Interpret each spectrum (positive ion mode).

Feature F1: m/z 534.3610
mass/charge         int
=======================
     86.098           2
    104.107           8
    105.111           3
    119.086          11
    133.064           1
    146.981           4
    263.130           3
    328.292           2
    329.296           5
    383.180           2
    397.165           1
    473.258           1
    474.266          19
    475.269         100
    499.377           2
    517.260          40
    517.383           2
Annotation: Fragments with one fitting formula: 119.086 C9H11+, 104.107 C5H14NO+. Elutes at 1.9 min.

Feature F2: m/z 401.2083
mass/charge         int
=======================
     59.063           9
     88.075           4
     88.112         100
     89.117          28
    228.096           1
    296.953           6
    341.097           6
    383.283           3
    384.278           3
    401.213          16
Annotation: Fragments with one fitting formula: 88.112 C5H14N+. Formula candidates: C22H29N2O5+, score 0.12. Elutes at 1.0 min.

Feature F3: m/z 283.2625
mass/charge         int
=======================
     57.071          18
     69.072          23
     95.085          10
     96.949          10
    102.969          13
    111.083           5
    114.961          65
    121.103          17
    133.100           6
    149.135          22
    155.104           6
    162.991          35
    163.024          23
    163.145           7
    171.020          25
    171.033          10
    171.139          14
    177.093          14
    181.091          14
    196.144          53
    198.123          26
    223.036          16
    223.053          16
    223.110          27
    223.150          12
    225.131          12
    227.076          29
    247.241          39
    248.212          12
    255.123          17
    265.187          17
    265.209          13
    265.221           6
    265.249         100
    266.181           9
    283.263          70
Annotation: Tentative composition C18H35O2+. Elutes at 1.0 min.

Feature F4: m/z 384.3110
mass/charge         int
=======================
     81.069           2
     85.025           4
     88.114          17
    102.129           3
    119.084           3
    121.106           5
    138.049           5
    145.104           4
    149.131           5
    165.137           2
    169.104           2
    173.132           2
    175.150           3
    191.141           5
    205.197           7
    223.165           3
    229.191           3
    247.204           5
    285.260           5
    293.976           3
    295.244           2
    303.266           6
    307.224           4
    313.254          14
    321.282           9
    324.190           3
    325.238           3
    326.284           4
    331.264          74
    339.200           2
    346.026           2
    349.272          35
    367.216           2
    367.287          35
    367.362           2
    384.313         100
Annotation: Likely formula C22H38O4 ([M+NH4]+, ion C22H42NO4+). (p = 0.77). Elutes at 0.9 min.
Annotated peaks: 205.197 C15H25+; 313.254 C22H33O+; 325.238 C19H33O4+; 331.264 C22H35O2+; 349.272 C22H37O3+; 367.287 C22H39O4+; 384.313 precursor
Candidates for C22H38O4 [M+NH4]+, with the chance of each: 7-[2-(3-hydroxydec-1-enyl)-5-oxocyclopentyl]heptanoic acid, CCCCCCCC(O)C=CC1CCC(=O)C1CCCCCCC(=O)O 0.10; CCCCCCC(O)C=CC1CCC(=O)C1CCCCCCCC(=O)O 0.04; not listed 0.86

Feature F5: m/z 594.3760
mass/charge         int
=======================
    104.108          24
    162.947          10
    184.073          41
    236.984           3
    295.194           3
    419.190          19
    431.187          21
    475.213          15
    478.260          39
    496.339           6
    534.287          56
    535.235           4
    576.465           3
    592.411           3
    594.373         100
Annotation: Composition C29H57NO9P+; not identified further. Elutes at 1.6 min.

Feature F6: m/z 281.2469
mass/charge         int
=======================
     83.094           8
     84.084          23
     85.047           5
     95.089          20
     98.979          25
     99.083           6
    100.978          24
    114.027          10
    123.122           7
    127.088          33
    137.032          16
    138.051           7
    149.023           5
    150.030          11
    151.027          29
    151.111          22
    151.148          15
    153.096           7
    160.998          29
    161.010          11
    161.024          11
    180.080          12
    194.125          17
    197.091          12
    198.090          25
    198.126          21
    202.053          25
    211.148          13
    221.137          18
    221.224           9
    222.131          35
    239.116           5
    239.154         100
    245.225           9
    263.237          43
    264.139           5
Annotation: Tentative composition C18H33O2+. Elutes at 1.9 min.

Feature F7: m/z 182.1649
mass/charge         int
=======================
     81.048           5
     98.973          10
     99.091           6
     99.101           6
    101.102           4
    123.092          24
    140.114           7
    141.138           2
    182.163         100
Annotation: Precursor loses C3H9N to 123.092. Fragments with one fitting formula: 141.138 C8H17N2+, 123.092 C7H11N2+, 99.091 C5H11N2+. Elutes at 1.0 min.

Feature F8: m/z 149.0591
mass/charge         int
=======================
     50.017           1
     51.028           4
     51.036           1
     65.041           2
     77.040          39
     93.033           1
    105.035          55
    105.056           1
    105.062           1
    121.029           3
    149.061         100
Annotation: Tentative composition C9H9O2+. May be an in-source fragment. Elutes at 0.7 min.

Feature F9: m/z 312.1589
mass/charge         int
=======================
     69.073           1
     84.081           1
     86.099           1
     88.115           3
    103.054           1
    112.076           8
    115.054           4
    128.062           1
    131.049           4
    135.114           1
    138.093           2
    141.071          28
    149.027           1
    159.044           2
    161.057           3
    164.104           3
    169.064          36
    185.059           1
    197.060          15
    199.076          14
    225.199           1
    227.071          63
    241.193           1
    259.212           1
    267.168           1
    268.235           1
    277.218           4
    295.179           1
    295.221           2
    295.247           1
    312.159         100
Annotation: [M+H]+ of C19H21NO3; best candidate, uncertain: Piperettine, O=C(C=CC=CC=Cc1ccc2c(c1)OCO2)N1CCCCC1. Likely class: Benzodioxoles. (p = 0.70). Elutes at 0.7 min.
Annotated peaks: 112.076 C6H10NO+; 115.054 C9H7+; 131.049 C9H7O+; 141.071 C11H9+; 169.064 C12H9O+; 197.060 C13H9O2+; 199.076 C13H11O2+; 227.071 C14H11O3+; 312.159 precursor
Candidates for C19H21NO3 [M+H]+, with the chance of each: Piperettine, O=C(C=CC=CC=Cc1ccc2c(c1)OCO2)N1CCCCC1 0.70; not listed 0.30

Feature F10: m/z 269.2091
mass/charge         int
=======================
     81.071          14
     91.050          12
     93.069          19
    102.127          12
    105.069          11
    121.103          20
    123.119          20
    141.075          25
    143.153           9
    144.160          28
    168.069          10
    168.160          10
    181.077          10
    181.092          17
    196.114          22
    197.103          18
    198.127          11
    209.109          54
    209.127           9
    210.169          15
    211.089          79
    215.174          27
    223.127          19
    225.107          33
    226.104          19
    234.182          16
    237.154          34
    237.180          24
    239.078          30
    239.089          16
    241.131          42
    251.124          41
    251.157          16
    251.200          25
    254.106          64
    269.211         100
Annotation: Fragments with one fitting formula: 102.127 C6H16N+. Elutes at 0.7 min.

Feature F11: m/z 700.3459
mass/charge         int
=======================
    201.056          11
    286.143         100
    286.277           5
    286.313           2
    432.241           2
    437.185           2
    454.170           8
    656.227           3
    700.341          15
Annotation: Unknown. Elutes at 0.7 min.

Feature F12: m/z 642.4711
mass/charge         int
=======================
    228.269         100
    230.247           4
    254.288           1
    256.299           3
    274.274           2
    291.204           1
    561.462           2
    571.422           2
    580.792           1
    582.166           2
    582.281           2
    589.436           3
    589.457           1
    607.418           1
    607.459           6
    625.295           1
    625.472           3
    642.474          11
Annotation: Formula candidates: C39H64NO6+, score 0.27. Elutes at 0.8 min.

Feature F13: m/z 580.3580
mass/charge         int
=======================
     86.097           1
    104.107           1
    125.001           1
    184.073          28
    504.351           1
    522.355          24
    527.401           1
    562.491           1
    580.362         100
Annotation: Formula candidates: C28H55NO9P+, score 0.20. Elutes at 2.0 min.

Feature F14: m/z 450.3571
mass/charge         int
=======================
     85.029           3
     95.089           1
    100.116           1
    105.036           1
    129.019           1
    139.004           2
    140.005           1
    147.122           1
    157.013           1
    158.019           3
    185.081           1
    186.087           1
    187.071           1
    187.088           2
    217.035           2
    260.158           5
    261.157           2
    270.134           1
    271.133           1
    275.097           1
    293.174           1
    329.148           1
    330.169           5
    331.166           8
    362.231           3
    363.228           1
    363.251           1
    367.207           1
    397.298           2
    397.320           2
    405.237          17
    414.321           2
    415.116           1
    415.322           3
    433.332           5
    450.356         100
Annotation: Tentative composition C27H48NO4+. A better scan would help confirm this. Elutes at 1.4 min.

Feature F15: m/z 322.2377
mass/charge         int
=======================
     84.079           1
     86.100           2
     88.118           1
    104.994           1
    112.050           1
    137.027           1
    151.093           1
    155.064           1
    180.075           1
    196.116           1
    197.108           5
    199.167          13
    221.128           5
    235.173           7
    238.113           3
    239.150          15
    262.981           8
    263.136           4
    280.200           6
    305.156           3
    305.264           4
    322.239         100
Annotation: Tentative composition C19H32NO3+. Elutes at 0.9 min.

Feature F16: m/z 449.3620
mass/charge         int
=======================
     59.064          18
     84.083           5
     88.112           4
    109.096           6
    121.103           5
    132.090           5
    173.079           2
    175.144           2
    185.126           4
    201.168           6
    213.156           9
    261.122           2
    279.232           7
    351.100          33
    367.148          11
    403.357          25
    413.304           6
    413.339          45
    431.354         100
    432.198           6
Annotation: Precursor loses H2O to 431.354, CH2O2 to 403.357. Elutes at 0.9 min.

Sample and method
Run type: pooled QC
Method: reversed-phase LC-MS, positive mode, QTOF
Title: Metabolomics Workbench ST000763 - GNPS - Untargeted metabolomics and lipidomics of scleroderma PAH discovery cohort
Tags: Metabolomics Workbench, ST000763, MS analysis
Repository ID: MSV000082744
